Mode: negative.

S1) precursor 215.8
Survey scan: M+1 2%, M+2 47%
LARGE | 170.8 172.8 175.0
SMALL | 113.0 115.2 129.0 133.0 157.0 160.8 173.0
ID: Reads as inorganic or metal-containing ion. This scan alone may not settle the call. It comes off at 0.7 min.

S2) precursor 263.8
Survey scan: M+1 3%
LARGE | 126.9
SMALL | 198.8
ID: Reads as inorganic or metal-containing ion. This scan alone may not settle the call. It comes off at 0.7 min.

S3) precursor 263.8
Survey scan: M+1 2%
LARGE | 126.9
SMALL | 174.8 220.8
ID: Reads as inorganic or metal-containing ion. This scan alone may not settle the call. It comes off at 0.8 min.

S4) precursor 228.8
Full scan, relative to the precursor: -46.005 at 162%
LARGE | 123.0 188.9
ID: Reads as inorganic or metal-containing ion. This scan alone may not settle the call. It comes off at 5.1 min.

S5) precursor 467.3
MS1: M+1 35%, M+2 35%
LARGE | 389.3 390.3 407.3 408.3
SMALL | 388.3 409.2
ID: The ion is C27H47O6-. This ion alone may not settle the call. It comes off at 9.9 min.

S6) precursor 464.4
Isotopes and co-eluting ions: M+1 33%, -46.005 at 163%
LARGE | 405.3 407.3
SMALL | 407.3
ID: Best ion formula, uncertain: C28H50NO4-. This ion alone may not settle the call. It comes off at 10.2 min.

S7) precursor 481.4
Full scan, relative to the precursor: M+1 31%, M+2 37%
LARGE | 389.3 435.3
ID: Best ion formula, uncertain: C28H49O6-. This ion alone may not settle the call. It comes off at 10.2 min.

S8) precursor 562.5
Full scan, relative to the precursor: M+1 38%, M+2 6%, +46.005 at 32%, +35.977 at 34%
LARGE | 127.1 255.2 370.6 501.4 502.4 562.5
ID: Best ion formula, uncertain: C35H64NO4-. This scan alone may not settle the call. It comes off at 10.7 min.

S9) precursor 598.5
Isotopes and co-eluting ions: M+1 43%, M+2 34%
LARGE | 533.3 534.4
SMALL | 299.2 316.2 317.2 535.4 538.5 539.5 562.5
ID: Best ion formula, uncertain: C35H65ClNO4-. This ion alone may not settle the call. It comes off at 10.7 min.

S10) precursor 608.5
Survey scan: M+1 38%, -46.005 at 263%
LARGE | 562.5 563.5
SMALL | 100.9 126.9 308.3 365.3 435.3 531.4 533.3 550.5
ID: Best ion formula, uncertain: C36H66NO6-. This ion alone may not settle the call. It comes off at 10.7 min.

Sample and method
Organism: Asparagopsis taxiformis
Mass spectrometer: Bruker timsTOF
Time: Summer
Sampling year: 2023
Material: gametophyte thalli
Sample: fractiontype: F'; chromatography: Reversed phase; Phenomenex Kinetex C18 (50 x 2.1mm,1.7um); sample source: sample
Data set: Seasonal Signatures in Asparagopsis taxiformis (Rhodophyta) Holobiont: Linking Epiphytic Microbial Communities, Metabolite Profiles, and Bioactivity
